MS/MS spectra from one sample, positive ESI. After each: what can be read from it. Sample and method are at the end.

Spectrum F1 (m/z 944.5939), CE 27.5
73.029	5 "C3H5O2+"
87.044	34 "C4H7O2+"
89.060	100 "C4H9O2+"
91.949	11
91.955	8
95.050	6 "C6H7O+"
111.045	5 "C6H7O2+"
113.060	6 "C6H9O2+"
130.087	6
131.071	8 "C6H11O3+"
133.086	60 "C6H13O3+"
177.113	10 "C8H17O4+"
238.787	4
281.249	9 "C18H33O2+"
309.279	23 "C20H37O2+"
310.283	5
418.340	4
761.861	5
ID: Best ion formula, uncertain: C42H90NO21+. Confidence 0.61. Eluted at 158 s.

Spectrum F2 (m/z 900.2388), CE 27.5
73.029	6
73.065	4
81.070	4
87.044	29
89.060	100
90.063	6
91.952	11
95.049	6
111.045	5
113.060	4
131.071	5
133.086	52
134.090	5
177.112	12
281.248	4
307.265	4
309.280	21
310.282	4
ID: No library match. No formula scored well. Small ions: 89.060 C4H9O2+, 87.044 C4H7O2+, 73.029 C3H5O2+. Eluted at 158 s.

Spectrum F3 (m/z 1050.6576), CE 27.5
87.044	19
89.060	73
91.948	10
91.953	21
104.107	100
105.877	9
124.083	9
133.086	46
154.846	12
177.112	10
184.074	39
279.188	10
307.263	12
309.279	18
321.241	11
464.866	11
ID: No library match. No formula scored well. Small ions: 104.107 C5H14NO+, 89.060 C4H9O2+, 87.044 C4H7O2+. Eluted at 158 s.

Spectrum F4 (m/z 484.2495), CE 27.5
86.097	10 "C5H12N+"
91.952	29
104.107	85 "C5H14NO+"
105.111	32
106.113	5
116.917	3
119.919	4
146.982	13
184.074	100 "C5H15NO4P+"
185.077	46
186.078	30
228.049	3
466.318	11
484.252	23 "C24H39NO7P+ (precursor)"
ID: Best ion formula, uncertain: C24H39NO7P+. May be an in-source fragment. Confidence 0.64. Eluted at 158 s.

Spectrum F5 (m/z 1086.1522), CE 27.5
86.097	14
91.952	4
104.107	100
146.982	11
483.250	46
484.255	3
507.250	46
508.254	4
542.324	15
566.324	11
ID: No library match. No formula scored well. Small ions: 104.107 C5H14NO+, 86.097 C5H12N+. Eluted at 158 s.

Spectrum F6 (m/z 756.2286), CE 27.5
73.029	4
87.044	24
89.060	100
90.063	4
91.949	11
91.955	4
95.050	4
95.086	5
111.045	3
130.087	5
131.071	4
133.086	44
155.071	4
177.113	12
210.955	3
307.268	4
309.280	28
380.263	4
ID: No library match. No formula scored well. Small ions: 95.086 C7H11+, 89.060 C4H9O2+, 87.044 C4H7O2+. Eluted at 161 s.

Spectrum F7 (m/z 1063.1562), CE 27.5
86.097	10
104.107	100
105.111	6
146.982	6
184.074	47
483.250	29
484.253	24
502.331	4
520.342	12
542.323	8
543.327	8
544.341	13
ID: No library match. No formula scored well. Small ions: 104.107 C5H14NO+, 86.097 C5H12N+. Eluted at 161 s.

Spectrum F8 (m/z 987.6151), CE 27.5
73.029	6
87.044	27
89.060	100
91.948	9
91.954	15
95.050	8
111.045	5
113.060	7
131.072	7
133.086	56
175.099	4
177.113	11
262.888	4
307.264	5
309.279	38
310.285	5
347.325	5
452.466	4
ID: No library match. No formula scored well. Small ions: 131.072 C6H11O3+, 111.045 C6H7O2+, 89.060 C4H9O2+, 87.044 C4H7O2+, 73.029 C3H5O2+. Eluted at 163 s.

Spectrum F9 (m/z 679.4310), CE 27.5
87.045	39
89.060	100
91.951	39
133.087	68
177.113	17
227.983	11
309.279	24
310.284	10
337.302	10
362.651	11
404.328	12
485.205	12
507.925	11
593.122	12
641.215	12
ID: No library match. No formula scored well. Small ions: 89.060 C4H9O2+, 87.045 C4H7O2+. Eluted at 163 s.

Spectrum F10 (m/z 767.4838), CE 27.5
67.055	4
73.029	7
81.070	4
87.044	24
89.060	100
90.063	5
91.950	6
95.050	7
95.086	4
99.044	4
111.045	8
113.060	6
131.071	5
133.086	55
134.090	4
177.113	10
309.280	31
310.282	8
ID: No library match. No formula scored well. Small ions: 89.060 C4H9O2+, 87.044 C4H7O2+, 73.029 C3H5O2+. Eluted at 163 s.

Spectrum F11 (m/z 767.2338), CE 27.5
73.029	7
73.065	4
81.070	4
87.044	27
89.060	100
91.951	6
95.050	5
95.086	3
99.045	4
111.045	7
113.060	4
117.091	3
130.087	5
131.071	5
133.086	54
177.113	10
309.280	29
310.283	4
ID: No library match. No formula scored well. Small ions: 89.060 C4H9O2+, 87.044 C4H7O2+, 73.029 C3H5O2+. The spectrum may be mixed. Eluted at 163 s.

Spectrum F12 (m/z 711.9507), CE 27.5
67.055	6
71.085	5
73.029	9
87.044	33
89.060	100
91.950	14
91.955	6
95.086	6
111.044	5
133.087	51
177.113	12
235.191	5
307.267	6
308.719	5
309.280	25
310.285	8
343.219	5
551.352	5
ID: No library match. No formula scored well. Small ions: 95.086 C7H11+, 89.060 C4H9O2+, 87.044 C4H7O2+, 73.029 C3H5O2+, 67.055 C5H7+. Eluted at 164 s.

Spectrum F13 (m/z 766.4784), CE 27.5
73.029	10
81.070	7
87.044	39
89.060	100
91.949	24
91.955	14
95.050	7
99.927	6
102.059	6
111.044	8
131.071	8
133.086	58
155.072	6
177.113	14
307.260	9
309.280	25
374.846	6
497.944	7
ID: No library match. No formula scored well. Small ions: 155.072 C8H11O3+, 95.050 C6H7O+, 89.060 C4H9O2+, 87.044 C4H7O2+, 81.070 C6H9+, 73.029 C3H5O2+. Eluted at 164 s.

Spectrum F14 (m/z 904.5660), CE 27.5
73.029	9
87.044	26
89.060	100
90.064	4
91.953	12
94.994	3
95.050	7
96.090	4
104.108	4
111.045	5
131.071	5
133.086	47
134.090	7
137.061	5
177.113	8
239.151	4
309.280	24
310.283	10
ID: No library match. No formula scored well. Small ions: 111.045 C6H7O2+, 89.060 C4H9O2+, 87.044 C4H7O2+, 73.029 C3H5O2+. The spectrum may be mixed. Eluted at 164 s.

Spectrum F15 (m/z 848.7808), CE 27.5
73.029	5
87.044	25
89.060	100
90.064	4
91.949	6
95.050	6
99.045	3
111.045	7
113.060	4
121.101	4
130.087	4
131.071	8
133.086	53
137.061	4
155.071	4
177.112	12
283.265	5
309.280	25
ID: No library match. No formula scored well. Small ions: 131.071 C6H11O3+, 111.045 C6H7O2+, 89.060 C4H9O2+, 87.044 C4H7O2+. Eluted at 164 s.

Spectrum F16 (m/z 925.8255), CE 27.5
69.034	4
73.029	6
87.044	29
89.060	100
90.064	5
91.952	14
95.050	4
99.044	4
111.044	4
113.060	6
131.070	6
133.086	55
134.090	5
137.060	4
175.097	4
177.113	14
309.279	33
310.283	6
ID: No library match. No formula scored well. Small ions: 89.060 C4H9O2+, 87.044 C4H7O2+, 73.029 C3H5O2+. The spectrum may be mixed. Eluted at 164 s.

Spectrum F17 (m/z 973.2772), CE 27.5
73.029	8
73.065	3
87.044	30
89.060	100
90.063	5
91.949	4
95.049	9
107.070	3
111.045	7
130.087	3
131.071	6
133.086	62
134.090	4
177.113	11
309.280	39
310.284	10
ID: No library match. No formula scored well. Small ions: 89.060 C4H9O2+, 87.044 C4H7O2+, 73.029 C3H5O2+. The spectrum may be mixed. Eluted at 167 s.

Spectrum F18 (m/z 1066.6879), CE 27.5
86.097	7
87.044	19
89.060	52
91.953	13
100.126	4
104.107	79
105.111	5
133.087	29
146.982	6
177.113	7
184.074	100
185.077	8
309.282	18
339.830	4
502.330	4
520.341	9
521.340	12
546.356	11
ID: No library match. No formula scored well. Small ions: 133.087 C6H13O3+, 104.107 C5H14NO+, 89.060 C4H9O2+, 87.044 C4H7O2+, 86.097 C5H12N+. Eluted at 169 s.

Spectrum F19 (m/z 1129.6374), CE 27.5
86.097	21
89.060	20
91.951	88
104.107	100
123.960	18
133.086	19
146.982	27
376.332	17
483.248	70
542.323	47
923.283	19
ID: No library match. No formula scored well. Small ions: 104.107 C5H14NO+, 89.060 C4H9O2+, 86.097 C5H12N+. Eluted at 170 s.

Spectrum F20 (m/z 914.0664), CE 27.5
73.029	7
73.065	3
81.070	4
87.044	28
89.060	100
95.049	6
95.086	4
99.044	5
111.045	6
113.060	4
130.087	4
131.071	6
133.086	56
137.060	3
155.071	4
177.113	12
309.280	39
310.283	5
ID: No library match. No formula scored well. Small ions: 89.060 C4H9O2+, 87.044 C4H7O2+, 73.029 C3H5O2+. The spectrum may be mixed. Eluted at 170 s.

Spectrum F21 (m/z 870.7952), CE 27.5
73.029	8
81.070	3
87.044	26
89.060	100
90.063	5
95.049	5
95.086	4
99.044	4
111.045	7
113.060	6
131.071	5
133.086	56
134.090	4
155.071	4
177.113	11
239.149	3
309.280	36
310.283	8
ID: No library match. No formula scored well. Small ions: 89.060 C4H9O2+, 87.044 C4H7O2+, 73.029 C3H5O2+. The spectrum may be mixed. Eluted at 172 s.

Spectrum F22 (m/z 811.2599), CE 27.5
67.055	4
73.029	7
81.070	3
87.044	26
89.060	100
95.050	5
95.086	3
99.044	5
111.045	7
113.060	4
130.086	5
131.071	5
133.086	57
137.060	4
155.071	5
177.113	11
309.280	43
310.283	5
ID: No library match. No formula scored well. Small ions: 89.060 C4H9O2+, 87.044 C4H7O2+, 73.029 C3H5O2+. The spectrum may be mixed. Eluted at 172 s.

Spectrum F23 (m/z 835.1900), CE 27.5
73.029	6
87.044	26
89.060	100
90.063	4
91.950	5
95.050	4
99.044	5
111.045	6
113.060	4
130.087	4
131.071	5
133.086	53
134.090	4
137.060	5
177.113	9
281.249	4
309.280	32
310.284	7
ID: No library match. No formula scored well. Small ions: 89.060 C4H9O2+, 87.044 C4H7O2+, 73.029 C3H5O2+. The spectrum may be mixed. Eluted at 173 s.

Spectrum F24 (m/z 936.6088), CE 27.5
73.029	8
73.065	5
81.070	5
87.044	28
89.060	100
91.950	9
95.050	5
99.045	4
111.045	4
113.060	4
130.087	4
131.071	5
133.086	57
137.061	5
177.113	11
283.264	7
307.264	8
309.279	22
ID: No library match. No formula scored well. Small ions: 89.060 C4H9O2+, 87.044 C4H7O2+, 73.029 C3H5O2+. The spectrum may be mixed. Eluted at 173 s.

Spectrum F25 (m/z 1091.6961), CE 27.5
86.097	7 "C5H12N+"
87.044	5 "C4H7O2+"
89.060	22
91.953	14
104.107	82 "C5H14NO+"
133.087	8
143.021	4
184.074	100 "C5H15NO4P+"
233.960	3
309.280	14 "C20H37O2+"
340.830	4
403.455	4
451.274	3
459.253	6
492.753	4
528.346	7
546.358	41
603.022	4
ID: Best ion formula, uncertain: C56H105N2O14P2+. Confidence 0.66. Eluted at 174 s.

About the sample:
Organism or sample type: Mus musculus
Acquired on: Thermo Q Exactive Orbitrap
Sample: material: blood plasma; medium: control diet; treatment: dimethyl fumarate; chromatography: Reversed phase; Thermo Acclaim C30 (150 x 2.1mm,3um)
Title: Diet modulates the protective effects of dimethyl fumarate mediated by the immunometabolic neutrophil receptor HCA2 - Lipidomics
